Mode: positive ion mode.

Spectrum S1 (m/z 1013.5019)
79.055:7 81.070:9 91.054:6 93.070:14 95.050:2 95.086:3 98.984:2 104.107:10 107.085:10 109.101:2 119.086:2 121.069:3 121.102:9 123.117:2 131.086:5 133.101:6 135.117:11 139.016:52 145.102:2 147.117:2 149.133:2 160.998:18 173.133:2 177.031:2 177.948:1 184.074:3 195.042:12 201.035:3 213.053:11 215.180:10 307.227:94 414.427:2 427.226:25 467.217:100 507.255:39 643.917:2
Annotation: Small ions: 135.117 C10H15+, 133.101 C10H13+, 131.086 C10H11+, 121.102 C9H13+, 107.085 C8H11+, 104.107 C5H14NO+, 93.070 C7H9+, 91.054 C7H7+, 81.070 C6H9+, 79.055 C6H7+. RT 9.2 min.

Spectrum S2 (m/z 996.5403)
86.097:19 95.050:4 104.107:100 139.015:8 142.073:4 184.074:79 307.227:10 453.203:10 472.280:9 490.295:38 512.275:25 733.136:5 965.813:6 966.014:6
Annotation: Small ions: 104.107 C5H14NO+, 86.097 C5H12N+. Commonly read as 104.107 (choline), though other structures fit. RT 9.2 min.

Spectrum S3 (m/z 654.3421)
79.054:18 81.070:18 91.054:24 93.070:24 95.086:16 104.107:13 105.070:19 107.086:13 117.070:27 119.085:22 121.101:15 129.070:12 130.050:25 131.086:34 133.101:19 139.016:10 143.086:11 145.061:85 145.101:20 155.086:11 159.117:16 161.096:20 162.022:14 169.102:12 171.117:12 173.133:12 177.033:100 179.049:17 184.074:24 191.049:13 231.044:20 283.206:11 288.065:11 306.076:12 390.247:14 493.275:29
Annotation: Small ions: 173.133 C13H17+, 171.117 C13H15+, 169.102 C13H13+, 159.117 C12H15+, 155.086 C12H11+, 145.101 C11H13+, 145.061 C5H9N2O3+, 143.086 C11H11+, 133.101 C10H13+, 131.086 C10H11+, 130.050 C5H8NO3+, 129.070 C10H9+, 121.101 C9H13+, 119.085 C9H11+, 117.070 C9H9+, 107.086 C8H11+, 105.070 C8H9+, 104.107 C5H14NO+, 95.086 C7H11+, 93.070 C7H9+, 91.054 C7H7+, 81.070 C6H9+, 79.054 C6H7+. Commonly read as 91.054 (benzyl or tropylium), though other structures fit. RT 9.2 min.

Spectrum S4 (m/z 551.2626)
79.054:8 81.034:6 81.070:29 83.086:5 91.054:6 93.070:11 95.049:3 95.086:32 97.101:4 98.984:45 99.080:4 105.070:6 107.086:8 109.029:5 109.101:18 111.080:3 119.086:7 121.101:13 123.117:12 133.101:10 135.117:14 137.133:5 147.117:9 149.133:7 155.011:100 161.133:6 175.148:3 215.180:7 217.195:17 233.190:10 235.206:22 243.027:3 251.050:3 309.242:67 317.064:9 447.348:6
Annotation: Small ions: 161.133 C12H17+, 149.133 C11H17+, 147.117 C11H15+, 137.133 C10H17+, 135.117 C10H15+, 133.101 C10H13+, 123.117 C9H15+, 121.101 C9H13+, 119.086 C9H11+, 109.101 C8H13+, 109.029 C6H5O2+, 107.086 C8H11+, 105.070 C8H9+, 95.086 C7H11+, 93.070 C7H9+, 91.054 C7H7+, 83.086 C6H11+, 81.070 C6H9+, 81.034 C5H5O+, 79.054 C6H7+. Formula candidates: C25H44O11P+ 0.14. RT 9.3 min.

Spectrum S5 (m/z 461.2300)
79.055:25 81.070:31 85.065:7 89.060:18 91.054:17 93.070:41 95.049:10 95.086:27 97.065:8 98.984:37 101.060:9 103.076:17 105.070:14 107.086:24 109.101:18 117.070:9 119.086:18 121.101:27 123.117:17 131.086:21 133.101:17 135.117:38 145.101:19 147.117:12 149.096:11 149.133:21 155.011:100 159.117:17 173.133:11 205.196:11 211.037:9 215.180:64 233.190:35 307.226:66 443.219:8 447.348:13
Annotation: A weak lead: LPG 16:3, C22H39O9P, [M+H-H2O]+. Another ion of the same compound would help confirm this. RT 9.3 min.
Peak assignments: 79.055 C6H7+ | 81.070 C6H9+ | 85.065 C5H9O+ | 89.060 C4H9O2+ | 91.054 C7H7+ | 93.070 C7H9+ | 95.049 C6H7O+ | 95.086 C7H11+ | 97.065 C6H9O+ | 98.984 H4O4P+ | 101.060 C5H9O2+ | 103.076 C5H11O2+ | 105.070 C8H9+ | 107.086 C8H11+ | 109.101 C8H13+ | 117.070 C9H9+ | 119.086 C9H11+ | 121.101 C9H13+ | 123.117 C9H15+ | 131.086 C10H11+ | 133.101 C10H13+ | 135.117 C10H15+ | 145.101 C11H13+ | 147.117 C11H15+ | 149.096 C10H13O+ | 149.133 C11H17+ | 155.011 C3H8O5P+ | 159.117 C12H15+ | 173.133 C13H17+ | 205.196 C15H25+ | 211.037 C6H12O6P+ | 215.180 C16H23+ | 233.190 C16H25O+ | 307.226 C19H31O3+ | 443.219 C22H36O7P+ loss of H2O

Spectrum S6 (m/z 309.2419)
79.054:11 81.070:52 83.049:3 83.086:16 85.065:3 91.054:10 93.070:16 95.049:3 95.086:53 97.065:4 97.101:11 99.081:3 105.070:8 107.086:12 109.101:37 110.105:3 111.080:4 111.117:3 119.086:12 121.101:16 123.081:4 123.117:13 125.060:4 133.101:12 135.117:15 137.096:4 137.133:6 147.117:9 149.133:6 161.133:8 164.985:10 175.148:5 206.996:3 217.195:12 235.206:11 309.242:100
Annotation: A weak lead: MG 16:2, C19H34O4, [M+H-H2O]+. RT 9.3 min.
Peak assignments: 79.054 C6H7+ | 81.070 C6H9+ | 83.049 C5H7O+ | 83.086 C6H11+ | 85.065 C5H9O+ | 91.054 C7H7+ | 93.070 C7H9+ | 95.049 C6H7O+ | 95.086 C7H11+ | 97.065 C6H9O+ | 97.101 C7H13+ | 99.081 C6H11O+ | 105.070 C8H9+ | 107.086 C8H11+ | 109.101 C8H13+ | 111.080 C7H11O+ | 111.117 C8H15+ | 119.086 C9H11+ | 121.101 C9H13+ | 123.081 C8H11O+ | 123.117 C9H15+ | 125.060 C7H9O2+ | 133.101 C10H13+ | 135.117 C10H15+ | 137.096 C9H13O+ | 137.133 C10H17+ | 147.117 C11H15+ | 149.133 C11H17+ | 161.133 C12H17+ | 175.148 C13H19+ | 217.195 C16H25+ loss of C3H8O3 | 235.206 C16H27O+ loss of C3H6O2 | 309.242 C19H33O3+ precursor

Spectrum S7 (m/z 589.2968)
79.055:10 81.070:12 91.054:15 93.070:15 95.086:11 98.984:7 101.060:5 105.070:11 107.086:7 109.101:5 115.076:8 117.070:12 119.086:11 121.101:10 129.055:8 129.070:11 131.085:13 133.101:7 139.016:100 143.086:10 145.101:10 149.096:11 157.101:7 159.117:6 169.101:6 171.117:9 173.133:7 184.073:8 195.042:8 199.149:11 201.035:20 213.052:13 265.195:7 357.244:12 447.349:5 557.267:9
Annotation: Small ions: 173.133 C13H17+, 171.117 C13H15+, 169.101 C13H13+, 159.117 C12H15+, 157.101 C12H13+, 149.096 C10H13O+, 145.101 C11H13+, 143.086 C11H11+, 133.101 C10H13+, 131.085 C10H11+, 129.070 C10H9+, 129.055 C6H9O3+, 121.101 C9H13+, 119.086 C9H11+, 117.070 C9H9+, 115.076 C6H11O2+, 107.086 C8H11+, 105.070 C8H9+, 101.060 C5H9O2+, 95.086 C7H11+, 93.070 C7H9+, 91.054 C7H7+, 81.070 C6H9+, 79.055 C6H7+. RT 9.4 min.

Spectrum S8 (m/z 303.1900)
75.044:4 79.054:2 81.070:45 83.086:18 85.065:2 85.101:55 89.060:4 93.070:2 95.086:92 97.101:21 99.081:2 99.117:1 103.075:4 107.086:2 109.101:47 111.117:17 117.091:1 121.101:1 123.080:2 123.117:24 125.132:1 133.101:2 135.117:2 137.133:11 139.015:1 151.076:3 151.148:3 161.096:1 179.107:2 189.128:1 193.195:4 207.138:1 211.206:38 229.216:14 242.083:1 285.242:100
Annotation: Small ions: 137.133 C10H17+, 123.117 C9H15+, 111.117 C8H15+, 109.101 C8H13+, 97.101 C7H13+, 95.086 C7H11+, 85.101 C6H13+, 83.086 C6H11+, 81.070 C6H9+. RT 9.6 min.

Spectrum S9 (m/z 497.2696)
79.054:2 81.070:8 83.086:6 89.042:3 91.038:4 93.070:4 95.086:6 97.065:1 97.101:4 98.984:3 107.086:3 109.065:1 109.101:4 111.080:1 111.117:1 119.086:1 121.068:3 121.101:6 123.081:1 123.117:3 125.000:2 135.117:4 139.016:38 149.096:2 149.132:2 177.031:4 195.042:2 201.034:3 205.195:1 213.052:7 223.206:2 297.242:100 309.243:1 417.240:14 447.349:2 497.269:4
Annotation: Small ions: 121.101 C9H13+, 95.086 C7H11+, 83.086 C6H11+, 81.070 C6H9+. Formula candidates: C28H42NaO4S+ 0.08. RT 9.6 min.

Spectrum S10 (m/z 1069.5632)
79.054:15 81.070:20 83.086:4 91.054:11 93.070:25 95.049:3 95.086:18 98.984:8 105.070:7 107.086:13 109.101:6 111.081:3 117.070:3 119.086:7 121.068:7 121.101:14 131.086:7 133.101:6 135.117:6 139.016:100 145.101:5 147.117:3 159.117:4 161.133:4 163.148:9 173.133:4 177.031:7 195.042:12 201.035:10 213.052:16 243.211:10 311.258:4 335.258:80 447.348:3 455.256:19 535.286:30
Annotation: Small ions: 163.148 C12H19+, 145.101 C11H13+, 135.117 C10H15+, 133.101 C10H13+, 131.086 C10H11+, 121.101 C9H13+, 119.086 C9H11+, 109.101 C8H13+, 107.086 C8H11+, 105.070 C8H9+, 95.086 C7H11+, 93.070 C7H9+, 91.054 C7H7+, 81.070 C6H9+, 79.054 C6H7+. RT 9.8 min.

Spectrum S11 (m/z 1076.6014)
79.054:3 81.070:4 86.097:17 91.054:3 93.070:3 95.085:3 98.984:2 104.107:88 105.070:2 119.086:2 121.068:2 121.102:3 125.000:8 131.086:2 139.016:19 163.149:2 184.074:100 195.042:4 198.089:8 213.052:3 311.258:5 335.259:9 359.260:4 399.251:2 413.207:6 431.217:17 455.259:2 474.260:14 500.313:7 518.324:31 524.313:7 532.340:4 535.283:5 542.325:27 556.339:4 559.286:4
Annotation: Small ions: 104.107 C5H14NO+, 86.097 C5H12N+. Commonly read as 104.107 (choline), though other structures fit. RT 9.8 min.

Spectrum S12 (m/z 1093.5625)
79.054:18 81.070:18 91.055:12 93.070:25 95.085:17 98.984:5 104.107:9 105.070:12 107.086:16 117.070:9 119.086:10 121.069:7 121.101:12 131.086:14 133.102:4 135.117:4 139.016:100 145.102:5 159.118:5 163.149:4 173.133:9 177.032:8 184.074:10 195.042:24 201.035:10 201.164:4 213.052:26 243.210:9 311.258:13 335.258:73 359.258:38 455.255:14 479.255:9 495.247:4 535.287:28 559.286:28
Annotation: Small ions: 173.133 C13H17+, 145.102 C11H13+, 131.086 C10H11+, 121.101 C9H13+, 119.086 C9H11+, 117.070 C9H9+, 107.086 C8H11+, 105.070 C8H9+, 104.107 C5H14NO+, 95.085 C7H11+, 93.070 C7H9+, 91.055 C7H7+, 81.070 C6H9+, 79.054 C6H7+. RT 9.8 min.

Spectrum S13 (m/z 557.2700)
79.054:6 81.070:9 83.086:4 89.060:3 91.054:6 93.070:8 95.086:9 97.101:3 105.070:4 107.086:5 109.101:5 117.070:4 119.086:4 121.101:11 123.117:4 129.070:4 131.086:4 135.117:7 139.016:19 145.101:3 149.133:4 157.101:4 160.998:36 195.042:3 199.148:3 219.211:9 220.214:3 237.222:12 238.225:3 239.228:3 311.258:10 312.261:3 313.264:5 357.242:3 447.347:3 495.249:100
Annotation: Small ions: 135.117 C10H15+, 121.101 C9H13+, 95.086 C7H11+, 93.070 C7H9+, 91.054 C7H7+, 81.070 C6H9+, 79.054 C6H7+. RT 9.8 min.

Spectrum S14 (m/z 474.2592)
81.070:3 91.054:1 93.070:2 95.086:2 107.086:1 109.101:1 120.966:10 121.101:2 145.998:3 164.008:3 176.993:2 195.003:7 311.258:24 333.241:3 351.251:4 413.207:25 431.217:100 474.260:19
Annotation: A weak lead: LPE 16:1, C21H42NO7P, [M+Na]+. RT 9.8 min.
Peak assignments: 195.003 C3H9NaO6P+ | 311.258 C19H35O3+ | 413.207 C19H35NaO6P+ loss of C2H7NO | 431.217 C19H37NaO7P+ loss of C2H5N | 474.260 C21H42NNaO7P+ precursor

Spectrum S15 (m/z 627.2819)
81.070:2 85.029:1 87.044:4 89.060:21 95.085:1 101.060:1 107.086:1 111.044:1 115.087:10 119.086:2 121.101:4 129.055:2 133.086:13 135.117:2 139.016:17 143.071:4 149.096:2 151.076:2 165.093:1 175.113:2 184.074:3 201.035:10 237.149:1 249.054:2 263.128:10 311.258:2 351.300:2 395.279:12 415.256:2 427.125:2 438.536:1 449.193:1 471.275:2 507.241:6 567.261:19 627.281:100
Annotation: Losses from the precursor: C2H4O2 to 567.261. Small ions: 149.096 C10H13O+, 143.071 C7H11O3+, 135.117 C10H15+, 133.086 C6H13O3+, 129.055 C6H9O3+, 121.101 C9H13+, 119.086 C9H11+, 115.087 C5H11N2O+, 111.044 C6H7O2+, 107.086 C8H11+, 101.060 C5H9O2+, 95.085 C7H11+, 89.060 C4H9O2+, 87.044 C4H7O2+, 85.029 C4H5O2+, 81.070 C6H9+. Commonly read as 133.086 (polyethylene glycol unit), 89.060 (polyethylene glycol unit), though other structures fit. RT 9.8 min.

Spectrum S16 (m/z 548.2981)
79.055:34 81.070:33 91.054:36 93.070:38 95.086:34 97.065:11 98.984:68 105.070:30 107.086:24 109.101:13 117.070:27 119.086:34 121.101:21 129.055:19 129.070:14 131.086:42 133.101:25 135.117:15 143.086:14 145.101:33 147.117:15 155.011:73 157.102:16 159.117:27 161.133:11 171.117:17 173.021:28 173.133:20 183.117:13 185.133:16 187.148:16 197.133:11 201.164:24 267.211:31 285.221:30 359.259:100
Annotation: A weak lead: LPG 20:5, C26H43O9P, [M+NH4]+. RT 9.9 min.
Peak assignments: 79.055 C6H7+ | 81.070 C6H9+ | 91.054 C7H7+ | 93.070 C7H9+ | 95.086 C7H11+ | 97.065 C6H9O+ | 98.984 H4O4P+ | 105.070 C8H9+ | 107.086 C8H11+ | 109.101 C8H13+ | 117.070 C9H9+ | 119.086 C9H11+ | 121.101 C9H13+ | 129.055 C6H9O3+ | 129.070 C10H9+ | 131.086 C10H11+ | 133.101 C10H13+ | 135.117 C10H15+ | 143.086 C11H11+ | 145.101 C11H13+ | 147.117 C11H15+ | 155.011 C3H8O5P+ | 157.102 C12H13+ | 159.117 C12H15+ | 161.133 C12H17+ | 171.117 C13H15+ | 173.021 C3H10O6P+ | 173.133 C13H17+ | 183.117 C14H15+ | 185.133 C14H17+ | 187.148 C14H19+ | 197.133 C15H17+ | 201.164 C15H21+ | 267.211 C20H27+ | 285.221 C20H29O+ | 359.259 C23H35O3+

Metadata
Species: Pseudo-nitzschia hasleana
Instrument: Q-Exactive
Study design: Untargeted metabolomics of dissolved organic matter from cultures of five Pseudo-nitzschia species and from coastal seawater samples. Cultures were sampled as filtered (DOM) or unfiltered material, alongside culture medium and procedure blanks.
Material: culture dissolved organic matter
Extract: unfiltered
Study: Pseudonitzschia Metabolomes
Repository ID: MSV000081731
